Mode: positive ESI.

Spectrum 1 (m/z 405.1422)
BIG PEAKS, > 40 %	387.1319 [C21H20N2NaO4+]; 405.1418 [C21H22N2NaO5+ (precursor)]
MID-SIZE PEAKS, 10–40 %	95.0859 [C7H11+]; 109.1015 [C8H13+]; 203.0550 [C9H10NNaO3+•]; 204.0630 [C9H11NNaO3+]
SMALL PEAKS, ≤ 10 %	81.0706 [C6H9+]; 93.0708 [C7H9+]; 105.0705 [C8H9+]; 107.0860 [C8H11+]; 119.0858 [C9H11+]; 121.1016 [C9H13+]; 133.1013 [C10H13+]; 135.1170 [C10H15+]; 145.1013 [C11H13+]; 147.1169 [C11H15+]; 159.1173 [C12H15+]; 161.1325 [C12H17+]; 184.0761 [C12H10NO+]; 201.1643; 203.1799; 207.0667
Call: Likely formula C21H22N2O5 ([M+Na]+, ion C21H22N2NaO5+). This scan alone may not settle the call. Eluted at 784 s.

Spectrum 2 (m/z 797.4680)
BIG PEAKS, > 40 %	95.0860 [C7H11+]; 109.1016 [C8H13+]; 141.0182 [C6H5O4+]; 203.1795 [C15H23+]; 423.3623 [C30H47O+]; 441.3729 [C30H49O2+]
MID-SIZE PEAKS, 10–40 %	81.0705 [C6H9+]; 85.0290 [C4H5O2+]; 97.0289 [C5H5O2+]; 107.0859 [C8H11+]; 119.0858 [C9H11+]; 121.1015 [C9H13+]; 133.1013 [C10H13+]; 135.1169 [C10H15+]; 147.1169 [C11H15+]; 149.1325 [C11H17+]; 161.1325 [C12H17+]; 163.1481 [C12H19+]; 175.1482 [C13H19+]; 177.1637 [C13H21+]; 189.1640 [C14H21+]; 217.1952 [C16H25+]
Call: Tentatively Soyasaponin III, CC1(C)CC(O)C2(C)CCC3(C)C(=CCC4C5(C)CCC(OC6OC(C(=O)O)C(O)C(O)C6OC6OC(CO)C(O)C(O)C6O)C(C)(CO)C5CCC43C)C2C1 or a related isomer (C42H68O14, [M+H]+). Eluted at 795 s.
Candidates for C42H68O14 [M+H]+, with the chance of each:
Soyasaponin III, CC1(C)CC(O)C2(C)CCC3(C)C(=CCC4C5(C)CCC(OC6OC(C(=O)O)C(O)C(O)C6OC6OC(CO)C(O)C(O)C6O)C(C)(CO)C5CCC43C)C2C1 29%
something else 71%

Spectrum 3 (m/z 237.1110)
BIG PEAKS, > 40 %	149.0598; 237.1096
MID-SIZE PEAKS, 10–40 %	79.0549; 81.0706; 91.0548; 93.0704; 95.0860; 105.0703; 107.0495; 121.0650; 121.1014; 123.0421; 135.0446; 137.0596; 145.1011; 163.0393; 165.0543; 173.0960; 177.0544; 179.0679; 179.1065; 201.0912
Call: Precursor loses 2 H2O to 201.0912, CH2O2 + H2O to 173.0960. Fragments with one fitting formula: 173.0960 C12H13O+, 145.1011 C11H13+, 121.1014 C9H13+, 121.0650 C8H9O+, 107.0495 C7H7O+, 105.0703 C8H9+, 95.0860 C7H11+, 93.0704 C7H9+, 91.0548 C7H7+, 81.0706 C6H9+, 79.0549 C6H7+. Often a marker: 91.0548 (benzyl or tropylium); isomers are possible. No confident formula. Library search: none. Eluted at 789 s.

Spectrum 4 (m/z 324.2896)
BIG PEAKS, > 40 %	81.0705 [C6H9+]; 95.0860 [C7H11+]; 324.2898 [C20H38NO2+ (precursor)]
MID-SIZE PEAKS, 10–40 %	79.0549 [C6H7+]; 83.0861 [C6H11+]; 91.0547 [C7H7+]; 93.0704 [C7H9+]; 97.1017 [C7H13+]; 105.0703 [C8H9+]; 107.0859 [C8H11+]; 109.1015 [C8H13+]; 119.0860 [C9H11+]; 121.1014 [C9H13+]; 123.1171 [C9H15+]; 133.1012 [C10H13+]; 147.1167 [C11H15+]; 245.2265 [C18H29+]; 263.2372 [C18H31O+]; 306.2788 [C20H36NO+]; 307.2632 [C20H35O2+]
SMALL PEAKS, ≤ 10 %	135.1170 [C10H15+]; 161.1322 [C12H17+]
Call: Likely formula C20H37NO2 ([M+H]+, ion C20H38NO2+). Eluted at 793 s.

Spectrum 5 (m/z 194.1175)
BIG PEAKS, > 40 %	135.0442 [C8H7O2+]; 194.1176 [C11H16NO2+ (precursor)]
MID-SIZE PEAKS, 10–40 %	107.0495 [C7H7O+]
SMALL PEAKS, ≤ 10 %	111.9686; 129.9791; 144.0293
Call: Tentatively (4-carboxyphenyl)methyl-trimethylazanium, C[N+](C)(C)Cc1ccc(C(=O)O)cc1 or a related isomer (C11H16NO2, [M]+). Eluted at 796 s.
Candidates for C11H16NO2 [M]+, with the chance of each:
(4-carboxyphenyl)methyl-trimethylazanium, C[N+](C)(C)Cc1ccc(C(=O)O)cc1 48%
(3-carboxyphenyl)methyl-trimethylazanium, C[N+](C)(C)Cc1cccc(C(=O)O)c1 6%
something else 46%

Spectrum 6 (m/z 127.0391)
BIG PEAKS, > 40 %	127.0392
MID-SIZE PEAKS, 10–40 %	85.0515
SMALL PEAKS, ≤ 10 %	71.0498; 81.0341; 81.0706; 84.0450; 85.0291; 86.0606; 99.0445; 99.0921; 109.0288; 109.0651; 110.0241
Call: Ion formula C6H7O3+; adduct and structure open. Eluted at 800 s.

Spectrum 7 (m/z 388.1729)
BIG PEAKS, > 40 %	248.0894 [C11H15NNaO4+]; 310.0898; 326.1727 [C18H25NNaO3+]; 388.1732 [C19H27NNaO6+ (precursor)]
MID-SIZE PEAKS, 10–40 %	256.0945 [C13H15NNaO3+]; 292.0789 [C12H15NNaO6+]; 342.1674 [C18H25NNaO4+]; 370.1629 [C19H25NNaO5+]
SMALL PEAKS, ≤ 10 %	138.0189 [C6H4NO3+]; 215.0674 [C11H12NaO3+]; 224.0905; 257.1022; 264.0843 [C11H15NNaO5+]; 274.0679; 352.1523
Call: Likely formula C19H27NO6 ([M+Na]+, ion C19H27NNaO6+). Eluted at 797 s.
Candidates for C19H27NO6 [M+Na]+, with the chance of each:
Harzianic acid, CCCC=CC=CC(O)=C1C(=O)C(CC(O)(C(=O)O)C(C)C)N(C)C1=O 44%
CCCC=CC=CC(O)=C1C(=O)NC(CC(O)(C(=O)O)C(C)CC)C1=O (in silico) 3%
something else 53%

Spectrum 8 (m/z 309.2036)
BIG PEAKS, > 40 %	309.2036 [C16H30NaO4+ (precursor)]
SMALL PEAKS, ≤ 10 %	79.0551 [C6H7+]; 81.0705 [C6H9+]; 83.0860 [C6H11+]; 85.0293 [C4H5O2+]; 91.0547 [C7H7+]; 93.0704 [C7H9+]; 95.0861 [C7H11+]; 99.0808 [C6H11O+]; 107.0857 [C8H11+]; 109.0656 [C7H9O+]; 109.1015 [C8H13+]; 119.0856 [C9H11+]; 121.1020 [C9H13+]; 123.0425 [C5H8NaO2+]; 125.0211 [C4H6NaO3+]; 147.1175 [C11H15+]; 169.0472 [C6H10NaO4+]; 251.0885; 251.1255 [C12H20NaO4+]; 277.2162; 291.1949
Call: Tentative composition C16H30NaO4+. Eluted at 783 s.

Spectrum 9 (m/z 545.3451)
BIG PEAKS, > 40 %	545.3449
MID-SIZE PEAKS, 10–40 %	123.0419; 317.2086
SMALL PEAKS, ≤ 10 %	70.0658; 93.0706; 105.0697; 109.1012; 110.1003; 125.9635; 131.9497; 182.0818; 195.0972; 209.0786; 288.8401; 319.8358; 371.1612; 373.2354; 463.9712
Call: Fragments with one fitting formula: 109.1012 C8H13+, 105.0697 C8H9+. No confident formula. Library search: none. Eluted at 801 s.

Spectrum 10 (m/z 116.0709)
BIG PEAKS, > 40 %	70.0658 [C4H8N+]
MID-SIZE PEAKS, 10–40 %	93.0372; 116.0709 [C5H10NO2+ (precursor)]
SMALL PEAKS, ≤ 10 %	75.0267
Call: Likely formula C5H9NO2 ([M+H]+, ion C5H10NO2+). Eluted at 780 s.
Candidates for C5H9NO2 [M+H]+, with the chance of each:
Proline, O=C(O)C1CCCN1 36%
Allylglycine, C=CCC(N)C(=O)O 3%
something else 61%

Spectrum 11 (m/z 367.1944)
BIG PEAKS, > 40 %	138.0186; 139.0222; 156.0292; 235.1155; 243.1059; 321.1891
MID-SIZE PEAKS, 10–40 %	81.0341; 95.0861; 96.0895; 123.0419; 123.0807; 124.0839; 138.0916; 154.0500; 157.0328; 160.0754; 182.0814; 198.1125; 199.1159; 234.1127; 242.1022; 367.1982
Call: Tentative composition C19H28NO6+. What was isolated is the M+1 isotope of that ion. Eluted at 802 s.

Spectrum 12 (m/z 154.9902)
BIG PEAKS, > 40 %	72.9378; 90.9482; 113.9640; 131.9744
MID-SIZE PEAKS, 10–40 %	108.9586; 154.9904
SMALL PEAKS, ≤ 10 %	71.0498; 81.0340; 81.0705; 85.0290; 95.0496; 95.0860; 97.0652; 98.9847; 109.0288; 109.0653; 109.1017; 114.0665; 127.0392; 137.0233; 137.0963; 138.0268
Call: Reads as inorganic or metal-containing ion. Eluted at 786 s.

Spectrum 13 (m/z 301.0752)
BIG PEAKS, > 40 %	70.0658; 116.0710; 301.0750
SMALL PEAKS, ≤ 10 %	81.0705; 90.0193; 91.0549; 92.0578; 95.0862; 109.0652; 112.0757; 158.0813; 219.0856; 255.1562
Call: Fragments with one fitting formula: 81.0705 C6H9+. No confident formula. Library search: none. Eluted at 781 s.

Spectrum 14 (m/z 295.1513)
BIG PEAKS, > 40 %	167.0444; 237.1098 [C11H18NaO4+]; 295.1526 [C14H24NaO5+ (precursor)]
MID-SIZE PEAKS, 10–40 %	81.0707 [C6H9+]; 95.0864 [C7H11+]; 123.0418 [C5H8NaO2+]; 179.0683 [C8H12NaO3+]; 195.0992 [C9H16NaO3+]; 235.0616; 277.2178
SMALL PEAKS, ≤ 10 %	79.0551 [C6H7+]; 93.0706 [C7H9+]; 105.0705 [C8H9+]; 107.0859 [C8H11+]; 109.1017 [C8H13+]; 123.0810 [C8H11O+]; 137.0575 [C6H10NaO2+]; 149.1326 [C11H17+]; 181.0840 [C8H14NaO3+]; 207.1002 [C10H16NaO3+]; 235.1316 [C12H20NaO3+]; 250.1639
Call: Likely formula C14H24O5 ([M+Na]+, ion C14H24NaO5+). This scan alone may not settle the call. Eluted at 798 s.

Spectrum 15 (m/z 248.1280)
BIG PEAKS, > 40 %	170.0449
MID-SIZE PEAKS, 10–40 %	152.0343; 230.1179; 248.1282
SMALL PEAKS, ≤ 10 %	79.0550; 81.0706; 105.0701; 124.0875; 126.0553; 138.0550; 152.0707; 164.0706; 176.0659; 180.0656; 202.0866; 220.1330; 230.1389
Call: Ion formula C14H18NO3+; adduct and structure open. Much of the strong signal is not assigned to this ion. Eluted at 785 s.

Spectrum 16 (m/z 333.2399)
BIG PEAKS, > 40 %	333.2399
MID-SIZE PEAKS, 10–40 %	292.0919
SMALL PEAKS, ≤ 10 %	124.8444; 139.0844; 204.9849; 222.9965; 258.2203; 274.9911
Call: Tentative composition C19H34NaO3+. Another ion of the same compound would help confirm this. Eluted at 791 s.

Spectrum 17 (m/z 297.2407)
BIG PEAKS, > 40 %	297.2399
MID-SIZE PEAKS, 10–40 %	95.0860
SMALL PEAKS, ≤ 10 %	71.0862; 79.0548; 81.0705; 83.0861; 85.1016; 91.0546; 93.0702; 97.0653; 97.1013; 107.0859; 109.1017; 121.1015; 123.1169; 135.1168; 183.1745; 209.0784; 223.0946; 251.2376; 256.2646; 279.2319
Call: Precursor loses H2O to 279.2319. Fragments with one fitting formula: 135.1168 C10H15+, 123.1169 C9H15+, 97.1013 C7H13+, 97.0653 C6H9O+, 95.0860 C7H11+, 93.0702 C7H9+, 91.0546 C7H7+, 85.1016 C6H13+, 83.0861 C6H11+, 81.0705 C6H9+, 79.0548 C6H7+, 71.0862 C5H11+. Often a marker: 91.0546 (benzyl or tropylium); isomers are possible. No confident formula. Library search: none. Eluted at 798 s.

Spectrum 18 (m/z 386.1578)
BIG PEAKS, > 40 %	270.1099 [C14H17NNaO3+]
MID-SIZE PEAKS, 10–40 %	192.0268 [C7H7NNaO4+]
SMALL PEAKS, ≤ 10 %	73.0201; 138.0217; 254.1209; 270.0806; 273.1179; 363.0791
Call: Likely formula C19H25NO6 ([M+Na]+, ion C19H25NNaO6+). Another ion of the same compound would help confirm this. Eluted at 790 s.

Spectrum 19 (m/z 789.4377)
BIG PEAKS, > 40 %	331.0637 [C11H16NaO10+]; 789.4393 [C41H66NaO13+ (precursor)]
MID-SIZE PEAKS, 10–40 %	239.0526 [C9H12NaO6+]; 313.0531 [C11H14NaO9+]
SMALL PEAKS, ≤ 10 %	86.0973; 95.0860; 119.0108 [C5H4NaO2+]; 137.0209 [C5H6NaO3+]; 155.0316 [C5H8NaO4+]; 163.0002 [C6H4NaO4+]; 181.0105 [C6H6NaO5+]; 184.0743; 199.0220 [C6H8NaO6+]; 215.0529; 217.0331 [C6H10NaO7+]; 251.0537 [C10H12NaO6+]; 269.0645 [C10H14NaO7+]; 295.0436 [C11H12NaO8+]; 349.0768; 481.3659 [C30H50NaO3+]; 485.3767; 737.1190
Call: Likely formula C41H66O13 ([M+Na]+, ion C41H66NaO13+). Eluted at 789 s.

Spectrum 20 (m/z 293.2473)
BIG PEAKS, > 40 %	81.0705 [C6H9+]; 95.0860 [C7H11+]
MID-SIZE PEAKS, 10–40 %	79.0549 [C6H7+]; 93.0704 [C7H9+]; 107.0859 [C8H11+]; 109.1016 [C8H13+]; 121.1015 [C9H13+]; 123.1171 [C9H15+]; 135.1169 [C10H15+]; 137.1325 [C10H17+]; 293.2476 [C19H33O2+ (precursor)]
SMALL PEAKS, ≤ 10 %	83.0862 [C6H11+]; 119.0859 [C9H11+]; 131.0858 [C10H11+]; 133.1013 [C10H13+]; 145.1012 [C11H13+]; 147.1169 [C11H15+]; 149.1325 [C11H17+]; 159.1170 [C12H15+]; 173.1325; 243.2107 [C18H27+]; 261.2211 [C18H29O+]
Call: A weak lead: FA 18:3 methyl ester, C19H32O2, [M+H]+. Eluted at 792 s.

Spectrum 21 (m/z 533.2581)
BIG PEAKS, > 40 %	489.2686 [C23H38N4NaO6+]
MID-SIZE PEAKS, 10–40 %	279.1318 [C12H20N2NaO4+]; 346.2102 [C17H29N3NaO3+]; 392.2144; 461.2754
SMALL PEAKS, ≤ 10 %	70.0657 [C4H8N+]; 72.0450; 119.0864; 120.0819; 123.0420 [C5H8NaO2+]; 137.0573; 138.0535; 182.0800; 219.1513; 268.2639 [C17H34NO+]; 347.1044; 364.2165; 487.2862; 533.2582 [C24H38N4NaO8+ (precursor)]
Call: Likely formula C24H38N4O8 ([M+Na]+, ion C24H38N4NaO8+). Another ion of the same compound would help confirm this. Eluted at 792 s.

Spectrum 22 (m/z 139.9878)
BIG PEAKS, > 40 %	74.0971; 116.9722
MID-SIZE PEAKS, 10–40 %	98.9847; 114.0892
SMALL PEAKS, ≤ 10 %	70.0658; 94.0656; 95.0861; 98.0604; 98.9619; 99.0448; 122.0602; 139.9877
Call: Reads as inorganic or metal-containing ion. This scan alone may not settle the call. Eluted at 791 s.

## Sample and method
Source: Streptomyces clavuligerus
Mass spectrometer: Q Exactive
Study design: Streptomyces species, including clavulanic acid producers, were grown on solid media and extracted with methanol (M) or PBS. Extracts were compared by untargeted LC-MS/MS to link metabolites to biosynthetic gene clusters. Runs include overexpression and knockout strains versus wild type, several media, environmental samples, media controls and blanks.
Medium: SY
Extract: PBS
Genotype: wild type
Title: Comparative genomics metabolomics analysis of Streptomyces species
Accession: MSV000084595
